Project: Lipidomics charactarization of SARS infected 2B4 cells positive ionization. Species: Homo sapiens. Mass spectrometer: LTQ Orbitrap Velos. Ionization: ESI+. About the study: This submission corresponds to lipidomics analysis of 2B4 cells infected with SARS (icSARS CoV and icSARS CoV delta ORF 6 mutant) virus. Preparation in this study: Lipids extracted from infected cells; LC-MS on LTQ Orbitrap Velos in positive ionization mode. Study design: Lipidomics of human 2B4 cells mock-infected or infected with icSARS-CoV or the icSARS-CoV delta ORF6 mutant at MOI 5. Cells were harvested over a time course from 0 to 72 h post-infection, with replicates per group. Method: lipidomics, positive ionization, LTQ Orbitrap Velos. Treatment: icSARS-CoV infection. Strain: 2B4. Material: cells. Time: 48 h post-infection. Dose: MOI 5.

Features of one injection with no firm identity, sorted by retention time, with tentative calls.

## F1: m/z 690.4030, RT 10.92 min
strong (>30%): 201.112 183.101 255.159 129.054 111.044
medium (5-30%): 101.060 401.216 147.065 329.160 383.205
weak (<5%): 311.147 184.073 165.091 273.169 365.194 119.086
Low-mass fragments fit 129.054 C6H9O3+, 111.044 C6H7O2+, 101.060 C5H9O2+. Ranked ion formulas (unconfirmed): C34H60NO13+, score 0.42. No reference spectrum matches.

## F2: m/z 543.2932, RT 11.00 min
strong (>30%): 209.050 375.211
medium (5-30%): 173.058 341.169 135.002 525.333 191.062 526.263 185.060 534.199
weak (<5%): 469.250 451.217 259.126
Tentative composition C31H43O8+. A better scan would help confirm this. Much of the strong signal is not assigned to this ion.

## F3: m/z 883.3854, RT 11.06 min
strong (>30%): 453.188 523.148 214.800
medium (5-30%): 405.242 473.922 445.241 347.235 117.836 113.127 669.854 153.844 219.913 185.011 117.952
Tentative composition C48H49F2N10O5+. A better scan would help confirm this. Confidence 0.64.

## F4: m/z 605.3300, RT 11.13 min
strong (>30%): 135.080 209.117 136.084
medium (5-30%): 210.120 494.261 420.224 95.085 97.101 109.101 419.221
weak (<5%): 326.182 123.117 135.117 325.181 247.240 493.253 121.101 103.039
Low-mass fragments fit 135.080 C9H11O+, 109.101 C8H13+, 97.101 C7H13+, 95.085 C7H11+. No confident formula. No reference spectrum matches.

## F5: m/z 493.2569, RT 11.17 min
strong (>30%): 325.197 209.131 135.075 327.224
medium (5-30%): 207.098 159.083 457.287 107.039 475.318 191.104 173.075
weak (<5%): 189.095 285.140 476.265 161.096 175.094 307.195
Composition C30H37O6+; not identified further. A better scan would help confirm this.

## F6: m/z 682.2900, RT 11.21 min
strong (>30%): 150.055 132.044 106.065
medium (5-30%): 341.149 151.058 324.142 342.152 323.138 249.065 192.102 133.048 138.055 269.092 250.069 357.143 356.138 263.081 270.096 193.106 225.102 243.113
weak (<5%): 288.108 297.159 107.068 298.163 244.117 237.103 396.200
Low-mass fragments fit 138.055 C7H8NO2+, 106.065 C7H8N+. No confident formula. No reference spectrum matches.

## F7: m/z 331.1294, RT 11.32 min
strong (>30%): 175.015 [C6H8O4P+] 331.130 [precursor]
medium (5-30%): 275.068 [C11H16O6P+ (C4H8 lost)] 231.078 [C10H16O4P+] 101.060 [C5H9O2+] 227.047 [C10H12O4P+]
weak (<5%): 181.026
Tentative composition C15H24O6P+. Confidence 0.50.
Possible structures for C15H23O6P [M+H]+ (probability): 0.15 CCCCOP(=O)(OCC1(CO)COC1)Oc1ccccc1 (in silico) | 0.85 something else

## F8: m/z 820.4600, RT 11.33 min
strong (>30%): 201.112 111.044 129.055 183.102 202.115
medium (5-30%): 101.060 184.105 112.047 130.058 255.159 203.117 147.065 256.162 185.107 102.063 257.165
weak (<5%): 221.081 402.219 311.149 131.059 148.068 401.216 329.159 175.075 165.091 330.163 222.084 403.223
Tentative composition C40H68NO16+. The selected precursor is its M+2 isotope peak. Confidence 0.52.

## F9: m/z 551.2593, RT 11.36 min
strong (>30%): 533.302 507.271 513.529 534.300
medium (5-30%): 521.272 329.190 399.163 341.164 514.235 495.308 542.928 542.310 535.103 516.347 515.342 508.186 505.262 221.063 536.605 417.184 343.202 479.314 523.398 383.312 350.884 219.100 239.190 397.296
Tentative composition C30H40NaO8+. A better scan would help confirm this.

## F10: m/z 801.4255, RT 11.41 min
strong (>30%): 201.112 [C10H17O4+] 111.044 [C6H7O2+] 129.055 [C6H9O3+] 183.102 [C10H15O3+]
medium (5-30%): 255.159 [C14H23O4+] 101.060 [C5H9O2+] 401.217 [C20H33O8+] 147.065 [C6H11O4+] 329.160 [C16H25O7+] 311.149 [C16H23O6+]
weak (<5%): 221.081 383.206 293.138
Tentative composition C40H65O16+. Confidence 0.82.
Possible structures (probability): 0.17 (AA-BD)2 cylic, O=C1CCCCC(=O)OCCCCOC(=O)CCCCC(=O)OCCCCO1 as [2M+H]+ | 0.11 O=C1CCCCC(=O)OCCCCOC(=O)CCCCC(=O)OCCCCOC(=O)CCCCC(=O)OCCCCOC(=O)CCCCC(=O)OCCCCO1 as [M+H]+ | 0.03 CC1COC(=O)CCCCC(=O)OCC(C)COC(=O)CCCCC(=O)OC1 as [2M+H]+ (in silico) | 0.03 CC1OC(=O)CCCCC(=O)OC(C)C(C)OC(=O)CCCCC(=O)OC1C as [2M+H]+ (in silico) | 0.66 something else

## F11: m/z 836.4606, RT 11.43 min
strong (>30%): 201.112 [C10H17O4+] 255.159 [C14H23O4+] 183.101 [C10H15O3+]
medium (5-30%): 273.169 [C14H25O5+] 401.216 [C20H33O8+] 129.054 [C6H9O3+] 111.044 [C6H7O2+] 147.065 [C6H11O4+]
weak (<5%): 101.060
C40H70NO17+; most likely C40H66O17 as [M+NH4]+. No structure assigned. Confidence 0.78.
Possible structures for C40H66O17 [M+NH4]+ (probability): 0.20 O=C(O)CCCCC(=O)OCCCCOC(=O)CCCCC(=O)OCCCCOC(=O)CCCCC(=O)OCCCCOC(=O)CCCCC(=O)OCCCCO (in silico) | 0.80 something else

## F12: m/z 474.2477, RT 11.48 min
strong (>30%): 133.065 [C9H9O+]
medium (5-30%): 119.085 [C9H11+] 151.075 [C9H11O2+] 150.067 [C9H10O2+•] 201.112 [C10H17O4+] 129.054 [C6H9O3+] 183.102 [C10H15O3+] 184.105 148.052 111.044 [C6H7O2+] 202.115
weak (<5%): 193.086 [C11H13O3+] 98.036 256.163 97.028 135.080 194.044 255.158 178.049
Tentative composition C26H36NO7+. A better scan would help confirm this. Confidence 0.74.

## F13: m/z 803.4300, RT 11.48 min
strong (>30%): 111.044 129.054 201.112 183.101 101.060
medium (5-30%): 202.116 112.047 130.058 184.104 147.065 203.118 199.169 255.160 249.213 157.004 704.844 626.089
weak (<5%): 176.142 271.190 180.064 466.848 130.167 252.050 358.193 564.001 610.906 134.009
Tentative composition C40H65O16+. The selected precursor is its M+2 isotope peak. Confidence 0.64.

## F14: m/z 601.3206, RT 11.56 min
strong (>30%): 201.112 [C10H17O4+] 183.101 [C10H15O3+] 255.159 [C14H23O4+] 129.054 [C6H9O3+] 111.044 [C6H7O2+]
medium (5-30%): 147.065 [C6H11O4+] 101.060 [C5H9O2+] 401.216 [C20H33O8+]
[M+H]+ of C30H48O12; probably (AA-BD)3 cyclic, O=C1CCCCC(=O)OCCCCOC(=O)CCCCC(=O)OCCCCOC(=O)CCCCC(=O)OCCCCO1 or a near isomer. Likely class: Carboxylic acids and derivatives. Confidence 0.77.
Possible structures for C30H48O12 [M+H]+ (probability): 0.40 (AA-BD)3 cyclic, O=C1CCCCC(=O)OCCCCOC(=O)CCCCC(=O)OCCCCOC(=O)CCCCC(=O)OCCCCO1 | 0.60 something else

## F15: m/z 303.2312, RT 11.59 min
strong (>30%): 303.231 [precursor]
medium (5-30%): 120.065 109.101 [C8H13+] 285.221 [C20H29O+ (H2O lost)] 197.190 [C13H25O+] 256.263 177.127 [C12H17O+]
weak (<5%): 217.159 [C15H21O+ (C5H10O lost)] 233.153 [C15H21O2+ (C5H10 lost)] 151.112 [C10H15O+] 159.117 [C12H15+] 245.190 [C17H25O+ (C3H6O lost)] 121.101 [C9H13+] 198.193 243.211 [C18H27+ (C2H4O2 lost)] 261.221 [C18H29O+ (C2H2O lost)] 127.112 [C8H15O+] 285.186 197.060 123.117 [C9H15+] 215.179 [C16H23+ (C4H8O2 lost)] 163.112 [C11H15O+] 135.117 [C10H15+] 147.117 [C11H15+] 102.055 257.268 149.132 [C11H17+] 284.258
Composition C20H31O2+; not identified further. Confidence 1.00.
Possible structures for C20H30O2 [M+H]+ (probability): 0.28 Mibolerone, CC1CC2=CC(=O)CCC2C2CCC3(C)C(CCC3(C)O)C12 | 0.72 something else

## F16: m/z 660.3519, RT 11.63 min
strong (>30%): 135.080 [C9H11O+] 209.117 [C12H17O3+ (*C(C)(C)c1ccc(OCC(O)CO)cc1)] 191.107 [C12H15O2+ (*C(C)(C)c1ccc(OCC2CO2)cc1)] 173.096 [C12H13O+] 325.180 [C21H25O3+]
medium (5-30%): 493.258 [C30H37O6+] 475.247 [C30H35O5+] 101.060 [C5H9O2+] 285.149 [C18H21O3+]
weak (<5%): 359.185 133.085 133.064 457.232 107.049
[M+NH4]+ of C39H46O8, probably CC(C)(c1ccc(OCC(O)CO)cc1)c1ccc(OCC(O)COc2ccc(C(C)(C)c3ccc(OCC4CO4)cc3)cc2)cc1. Likely class: Benzene and substituted derivatives. Confidence 0.77.
Possible structures for C39H46O8 [M+NH4]+ (probability): 0.77 CC(C)(c1ccc(OCC(O)CO)cc1)c1ccc(OCC(O)COc2ccc(C(C)(C)c3ccc(OCC4CO4)cc3)cc2)cc1 | 0.23 something else

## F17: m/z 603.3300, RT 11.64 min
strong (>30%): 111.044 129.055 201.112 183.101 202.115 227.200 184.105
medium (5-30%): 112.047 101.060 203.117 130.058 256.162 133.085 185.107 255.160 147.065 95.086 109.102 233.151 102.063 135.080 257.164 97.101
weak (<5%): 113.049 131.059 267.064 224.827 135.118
Low-mass fragments fit 147.065 C6H11O4+, 135.080 C9H11O+, 129.055 C6H9O3+, 111.044 C6H7O2+, 109.102 C8H13+, 101.060 C5H9O2+, 97.101 C7H13+, 95.086 C7H11+. No confident formula. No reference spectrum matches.

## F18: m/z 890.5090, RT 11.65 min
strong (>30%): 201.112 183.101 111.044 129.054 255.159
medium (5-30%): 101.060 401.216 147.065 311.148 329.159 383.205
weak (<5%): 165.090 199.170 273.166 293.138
Low-mass fragments fit 129.054 C6H9O3+, 111.044 C6H7O2+, 101.060 C5H9O2+. No confident formula. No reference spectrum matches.

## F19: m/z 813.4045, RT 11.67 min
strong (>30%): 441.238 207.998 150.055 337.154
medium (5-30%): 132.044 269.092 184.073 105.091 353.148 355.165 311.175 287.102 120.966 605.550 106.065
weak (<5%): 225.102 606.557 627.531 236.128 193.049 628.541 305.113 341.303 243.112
Low-mass fragments fit 106.065 C7H8N+, 105.091 C5H13O2+. No confident formula. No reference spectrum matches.
